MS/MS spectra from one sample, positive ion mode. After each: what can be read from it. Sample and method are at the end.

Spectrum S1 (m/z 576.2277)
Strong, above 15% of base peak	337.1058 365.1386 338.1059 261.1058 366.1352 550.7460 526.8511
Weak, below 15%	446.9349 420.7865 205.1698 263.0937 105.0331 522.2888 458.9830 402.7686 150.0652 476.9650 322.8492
Tentative composition C31H36NaO9+. What was isolated is the M+1 isotope of that ion. Observed at 701 s.

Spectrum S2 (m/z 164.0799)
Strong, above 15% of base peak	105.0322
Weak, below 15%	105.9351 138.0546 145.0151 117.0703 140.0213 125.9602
No annotation. Observed at 737 s.

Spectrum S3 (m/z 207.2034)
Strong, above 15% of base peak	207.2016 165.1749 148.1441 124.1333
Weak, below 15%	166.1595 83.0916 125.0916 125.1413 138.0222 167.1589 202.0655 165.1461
Small ions: 148.1441 C6H18N3O+. Observed at 575 s.

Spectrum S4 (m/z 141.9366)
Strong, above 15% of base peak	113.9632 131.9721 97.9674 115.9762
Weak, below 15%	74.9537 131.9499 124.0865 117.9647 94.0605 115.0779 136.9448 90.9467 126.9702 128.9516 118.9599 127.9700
Reads as inorganic or metal-containing ion. Observed at 691 s.

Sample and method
Organism or sample type: Homo sapiens
Mass spectrometer: maXis
This injection: material: feces
Dataset: Danone fermentation study
